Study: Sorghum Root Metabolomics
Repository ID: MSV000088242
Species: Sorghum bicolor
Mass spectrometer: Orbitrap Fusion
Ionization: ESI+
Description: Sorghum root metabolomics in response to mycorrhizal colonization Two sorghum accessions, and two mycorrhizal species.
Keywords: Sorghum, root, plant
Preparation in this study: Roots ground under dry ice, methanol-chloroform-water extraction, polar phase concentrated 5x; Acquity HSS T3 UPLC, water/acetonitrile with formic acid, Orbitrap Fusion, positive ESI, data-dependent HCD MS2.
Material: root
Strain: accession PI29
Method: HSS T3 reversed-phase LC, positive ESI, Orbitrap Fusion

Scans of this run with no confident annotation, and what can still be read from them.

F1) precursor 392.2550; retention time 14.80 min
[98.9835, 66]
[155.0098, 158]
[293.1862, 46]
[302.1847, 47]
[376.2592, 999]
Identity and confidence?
Tentative formulas, best first: C21H34N3O4+ (47% of fragment height). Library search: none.

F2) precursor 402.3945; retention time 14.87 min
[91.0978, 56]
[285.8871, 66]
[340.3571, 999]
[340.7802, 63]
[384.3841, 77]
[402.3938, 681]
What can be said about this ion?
C24H52NO3+; most likely C24H51NO3 as [M+H]+. No structure assigned. Likely class: Organonitrogen compounds. Confidence 0.70.
Chance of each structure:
- tris(2-hydroxyethyl)-octadecylazanium, CCCCCCCCCCCCCCCCCC[N+](CCO)(CCO)CCO as [M]+: 0.07
- 2-[2-(2-hydroxyethoxy)ethyl-octadecylamino]ethanol, CCCCCCCCCCCCCCCCCCN(CCO)CCOCCO as [M+H]+: 0.06
- CCCCCCCCCCCCCCCCCC[N+](CO)(CCO)CCCO as [M]+: 0.03
- none of these: 0.84
Peak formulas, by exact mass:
- 402.3938: C24H52NO3+ (precursor)
- 340.3571: C22H46NO+ (loss of C2H6O2)

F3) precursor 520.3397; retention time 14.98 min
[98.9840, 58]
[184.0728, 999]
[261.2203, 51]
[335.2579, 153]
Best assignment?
Likely the lipid LPC 18:2 (C26H50NO7P, [M+H]+). Confidence 0.72.
Peak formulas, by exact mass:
- 261.2203: C18H29O+
- 184.0728: C5H15NO4P+
- 98.9840: H4O4P+

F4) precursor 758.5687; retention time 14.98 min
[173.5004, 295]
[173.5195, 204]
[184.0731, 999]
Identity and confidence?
C42H81NO8P+; most likely C42H80NO8P as [M+H]+. No structure assigned. Likely class: Glycerophospholipids. Confidence 0.93.
Peak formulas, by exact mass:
- 184.0731: C5H15NO4P+

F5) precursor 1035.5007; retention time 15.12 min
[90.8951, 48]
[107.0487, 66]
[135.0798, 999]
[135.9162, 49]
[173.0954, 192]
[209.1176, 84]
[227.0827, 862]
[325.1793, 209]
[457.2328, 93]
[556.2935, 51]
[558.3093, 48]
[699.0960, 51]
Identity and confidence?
Fragments with one fitting formula: 135.0798 C9H11O+, 107.0487 C7H7O+. No formula scored well. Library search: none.

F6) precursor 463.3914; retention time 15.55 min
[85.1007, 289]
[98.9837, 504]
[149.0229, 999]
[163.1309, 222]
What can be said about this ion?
Ion formula probably C26H56O4P+.

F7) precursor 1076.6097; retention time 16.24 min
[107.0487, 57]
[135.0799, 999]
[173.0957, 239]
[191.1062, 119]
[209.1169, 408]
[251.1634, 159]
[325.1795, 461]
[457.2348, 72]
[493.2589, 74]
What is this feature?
Fragments with one fitting formula: 135.0799 C9H11O+, 107.0487 C7H7O+. No formula scored well. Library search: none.

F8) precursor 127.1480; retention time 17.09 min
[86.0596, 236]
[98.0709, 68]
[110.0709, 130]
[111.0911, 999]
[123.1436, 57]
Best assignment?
No formula scored well. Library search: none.
